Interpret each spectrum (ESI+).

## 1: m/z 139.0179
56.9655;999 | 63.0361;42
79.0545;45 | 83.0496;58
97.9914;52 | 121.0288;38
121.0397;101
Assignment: Probably not a sample metabolite as such: calcium adduct ion, CaC4H7N2O+. A better scan would help confirm this. (p = 0.90). RT 8.1 min.

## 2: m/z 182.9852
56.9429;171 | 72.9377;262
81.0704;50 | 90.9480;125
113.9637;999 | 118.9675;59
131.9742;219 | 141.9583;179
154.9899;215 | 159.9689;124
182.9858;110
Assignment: Likely inorganic or metal-containing ion. (p = 0.80). RT 8.1 min.

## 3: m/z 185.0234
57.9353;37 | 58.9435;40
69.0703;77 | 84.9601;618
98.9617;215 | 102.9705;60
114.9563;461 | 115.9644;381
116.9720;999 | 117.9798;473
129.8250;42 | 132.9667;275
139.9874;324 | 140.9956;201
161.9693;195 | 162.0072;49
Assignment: Likely inorganic or metal-containing ion. (p = 0.80). RT 8.0 min.

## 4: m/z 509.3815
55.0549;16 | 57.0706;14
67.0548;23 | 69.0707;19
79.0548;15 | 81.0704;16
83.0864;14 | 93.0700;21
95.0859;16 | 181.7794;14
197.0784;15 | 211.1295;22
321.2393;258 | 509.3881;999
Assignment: Fragments with one fitting formula: 95.0859 C7H11+, 93.0700 C7H9+, 81.0704 C6H9+, 79.0548 C6H7+, 67.0548 C5H7+. Formula: undetermined. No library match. RT 8.2 min.

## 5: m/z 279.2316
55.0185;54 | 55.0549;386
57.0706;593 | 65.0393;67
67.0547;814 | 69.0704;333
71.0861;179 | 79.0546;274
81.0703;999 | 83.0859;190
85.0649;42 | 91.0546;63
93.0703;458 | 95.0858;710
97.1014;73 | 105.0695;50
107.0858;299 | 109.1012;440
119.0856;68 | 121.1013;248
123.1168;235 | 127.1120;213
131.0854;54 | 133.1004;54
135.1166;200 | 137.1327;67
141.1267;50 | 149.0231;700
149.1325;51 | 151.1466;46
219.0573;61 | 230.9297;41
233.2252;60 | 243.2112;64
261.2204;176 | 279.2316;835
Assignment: A weak lead: FA 18:2;O, C18H32O3, [M+H-H2O]+. (p = 0.55). RT 8.1 min.
Annotated peaks: 279.2316: C18H31O2+ (precursor); 243.2112: C18H27+ (2 H2O lost); 149.1325: C11H17+ (C7H14O2 lost); 141.1267: C9H17O+ (C9H14O lost); 137.1327: C10H17+ (C8H14O2 lost); 135.1166: C10H15+ (C8H16O2 lost); 131.0854: C10H11+ (C8H20O2 lost); 127.1120: C8H15O+ (C10H16O lost); 123.1168: C9H15+ (C9H16O2 lost); 121.1013: C9H13+ (C9H18O2 lost); 119.0856: C9H11+ (C9H20O2 lost); 109.1012: C8H13+ (C10H18O2 lost); 107.0858: C8H11+ (C10H20O2 lost); 105.0695: C8H9+ (C10H22O2 lost); 97.1014: C7H13+ (C11H18O2 lost); 95.0858: C7H11+ (C11H20O2 lost); 93.0703: C7H9+ (C11H22O2 lost); 91.0546: C7H7+ (C11H24O2 lost); 85.0649: C5H9O+ (C13H22O lost); 83.0859: C6H11+ (C12H20O2 lost); 81.0703: C6H9+ (C12H22O2 lost); 79.0546: C6H7+; 71.0861: C5H11+; 69.0704: C5H9+; 67.0547: C5H7+; 65.0393: C5H5+; 57.0706: C4H9+; 55.0549: C4H7+; 55.0185: C3H3O+

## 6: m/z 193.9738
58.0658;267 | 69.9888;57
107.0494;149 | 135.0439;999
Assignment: Formula: undetermined. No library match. RT 8.0 min.

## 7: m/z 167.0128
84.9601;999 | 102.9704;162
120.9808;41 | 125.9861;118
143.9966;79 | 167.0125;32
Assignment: Likely inorganic or metal-containing ion. (p = 0.80). RT 8.1 min.

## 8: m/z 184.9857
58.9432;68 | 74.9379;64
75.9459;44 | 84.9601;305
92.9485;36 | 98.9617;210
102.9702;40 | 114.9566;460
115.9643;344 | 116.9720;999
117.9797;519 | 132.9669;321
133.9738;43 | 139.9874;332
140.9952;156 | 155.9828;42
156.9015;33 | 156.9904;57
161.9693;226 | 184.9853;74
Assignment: Likely inorganic or metal-containing ion. (p = 0.80). RT 8.2 min.

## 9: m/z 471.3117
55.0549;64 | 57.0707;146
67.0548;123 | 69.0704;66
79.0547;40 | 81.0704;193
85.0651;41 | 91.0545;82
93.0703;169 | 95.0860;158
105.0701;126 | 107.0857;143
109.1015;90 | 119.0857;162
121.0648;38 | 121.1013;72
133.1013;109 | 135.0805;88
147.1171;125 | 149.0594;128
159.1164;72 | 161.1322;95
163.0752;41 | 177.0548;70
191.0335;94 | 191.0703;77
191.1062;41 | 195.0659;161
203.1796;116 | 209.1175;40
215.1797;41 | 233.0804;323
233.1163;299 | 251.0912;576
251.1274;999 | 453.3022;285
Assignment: Likely formula C29H42O5 ([M+H]+, ion C29H43O5+). (p = 0.71). RT 8.2 min.
Annotated peaks: 453.3022: C29H41O4+ (H2O lost); 251.1274: C14H19O4+; 251.0912: C13H15O5+; 233.0804: C13H13O4+; 215.1797: C16H23+; 209.1175: C12H17O3+; 203.1796: C15H23+; 195.0659: C10H11O4+; 191.1062: C12H15O2+; 191.0703: C11H11O3+; 191.0335: C10H7O4+; 177.0548: C10H9O3+; 163.0752: C10H11O2+; 161.1322: C12H17+; 159.1164: C12H15+; 149.0594: C9H9O2+; 147.1171: C11H15+; 135.0805: C9H11O+; 133.1013: C10H13+; 121.1013: C9H13+; 119.0857: C9H11+; 109.1015: C8H13+; 107.0857: C8H11+; 105.0701: C8H9+; 95.0860: C7H11+; 93.0703: C7H9+; 91.0545: C7H7+; 85.0651: C5H9O+; 81.0704: C6H9+; 79.0547: C6H7+; 69.0704: C5H9+; 67.0548: C5H7+; 57.0707: C4H9+; 55.0549: C4H7+

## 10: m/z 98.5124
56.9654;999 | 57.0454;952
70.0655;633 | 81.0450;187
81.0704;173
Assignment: Formula: undetermined. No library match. RT 8.1 min.

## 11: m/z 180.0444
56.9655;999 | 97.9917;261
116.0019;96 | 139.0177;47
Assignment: Probably not a sample metabolite as such: calcium adduct ion, CaC6H10N3O+. (p = 0.90). RT 8.0 min.

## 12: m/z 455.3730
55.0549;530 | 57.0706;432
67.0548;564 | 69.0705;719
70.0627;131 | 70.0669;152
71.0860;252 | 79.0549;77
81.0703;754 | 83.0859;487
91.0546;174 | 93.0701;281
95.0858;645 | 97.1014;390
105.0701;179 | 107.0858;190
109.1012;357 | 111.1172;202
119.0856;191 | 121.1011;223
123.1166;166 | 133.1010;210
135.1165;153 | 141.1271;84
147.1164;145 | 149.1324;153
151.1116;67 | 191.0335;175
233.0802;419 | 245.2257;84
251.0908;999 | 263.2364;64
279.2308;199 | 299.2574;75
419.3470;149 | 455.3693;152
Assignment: Fragments with one fitting formula: 149.1324 C11H17+, 135.1165 C10H15+, 133.1010 C10H13+, 123.1166 C9H15+, 121.1011 C9H13+, 119.0856 C9H11+, 111.1172 C8H15+, 109.1012 C8H13+, 107.0858 C8H11+, 105.0701 C8H9+, 97.1014 C7H13+, 95.0858 C7H11+, 93.0701 C7H9+, 91.0546 C7H7+, 83.0859 C6H11+, 81.0703 C6H9+, 79.0549 C6H7+, 71.0860 C5H11+, 69.0705 C5H9+, 67.0548 C5H7+, 57.0706 C4H9+, 55.0549 C4H7+. Possible markers: 91.0546 (benzyl or tropylium). Formula: undetermined. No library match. RT 8.0 min.

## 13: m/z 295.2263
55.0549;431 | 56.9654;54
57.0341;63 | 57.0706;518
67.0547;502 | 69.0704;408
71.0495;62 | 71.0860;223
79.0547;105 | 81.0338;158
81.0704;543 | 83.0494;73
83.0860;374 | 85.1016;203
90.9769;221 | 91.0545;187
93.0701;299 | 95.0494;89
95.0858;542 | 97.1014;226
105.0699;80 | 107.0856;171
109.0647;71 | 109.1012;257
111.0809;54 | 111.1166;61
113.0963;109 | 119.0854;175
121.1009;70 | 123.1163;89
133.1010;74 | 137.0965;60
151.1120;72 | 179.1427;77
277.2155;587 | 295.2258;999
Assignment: Likely formula C18H30O3 ([M+H]+, ion C18H31O3+). (p = 0.94). RT 8.2 min.
Annotated peaks: 295.2258: C18H31O3+ (precursor); 179.1427: C12H19O+ (C6H12O2 lost); 151.1120: C10H15O+ (C8H16O2 lost); 137.0965: C9H13O+ (C9H18O2 lost); 133.1010: C10H13+ (C8H18O3 lost); 123.1163: C9H15+ (C9H16O3 lost); 121.1009: C9H13+ (C9H18O3 lost); 119.0854: C9H11+ (C9H20O3 lost); 113.0963: C7H13O+ (C11H18O2 lost); 111.1166: C8H15+ (C10H16O3 lost); 111.0809: C7H11O+ (C11H20O2 lost); 109.1012: C8H13+ (C10H18O3 lost); 109.0647: C7H9O+ (C11H22O2 lost); 107.0856: C8H11+ (C10H20O3 lost); 105.0699: C8H9+ (C10H22O3 lost); 97.1014: C7H13+ (C11H18O3 lost); 95.0858: C7H11+; 95.0494: C6H7O+; 93.0701: C7H9+; 91.0545: C7H7+; 85.1016: C6H13+; 83.0860: C6H11+; 83.0494: C5H7O+; 81.0704: C6H9+; 81.0338: C5H5O+; 79.0547: C6H7+; 71.0860: C5H11+; 71.0495: C4H7O+; 69.0704: C5H9+; 67.0547: C5H7+; 57.0706: C4H9+; 57.0341: C3H5O+; 55.0549: C4H7+

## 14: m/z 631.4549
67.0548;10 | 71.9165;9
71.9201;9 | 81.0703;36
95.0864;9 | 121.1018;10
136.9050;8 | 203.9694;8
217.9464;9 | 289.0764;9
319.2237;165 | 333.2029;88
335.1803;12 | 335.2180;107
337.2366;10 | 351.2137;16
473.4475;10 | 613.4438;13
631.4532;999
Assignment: Likely formula C36H64O7 ([M+Na]+, ion C36H64NaO7+). RT 8.3 min.

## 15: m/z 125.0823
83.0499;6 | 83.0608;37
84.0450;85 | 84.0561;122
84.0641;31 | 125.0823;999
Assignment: Fragments with one fitting formula: 84.0561 C3H6N3+, 84.0450 C4H6NO+, 83.0608 C4H7N2+, 83.0499 C5H7O+. Possible markers: 84.0450 (glutamate or glutamine fragment). Formula: undetermined. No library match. RT 8.1 min.

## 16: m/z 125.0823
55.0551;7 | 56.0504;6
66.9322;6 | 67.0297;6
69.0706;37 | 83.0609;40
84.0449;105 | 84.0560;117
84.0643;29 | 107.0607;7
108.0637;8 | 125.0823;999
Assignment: Fragments with one fitting formula: 84.0560 C3H6N3+, 84.0449 C4H6NO+, 83.0609 C4H7N2+, 69.0706 C5H9+, 67.0297 C3H3N2+. Possible markers: 84.0449 (glutamate or glutamine fragment). Formula: undetermined. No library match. RT 8.0 min.

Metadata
Instrument: Q Exactive Plus
Preparation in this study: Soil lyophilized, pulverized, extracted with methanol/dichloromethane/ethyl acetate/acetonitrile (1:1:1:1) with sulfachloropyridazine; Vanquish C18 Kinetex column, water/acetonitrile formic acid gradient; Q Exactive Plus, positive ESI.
Sample metadata: method: C18 reverse phase, positive mode, Q Exactive Plus; extract: methanol/dichloromethane/ethyl acetate/acetonitrile 1:1:1:1; material: backyard soil; setting: city: Ladera Ranch; state: CA
Study: Universtiy of Oklahoma USA soils 2019
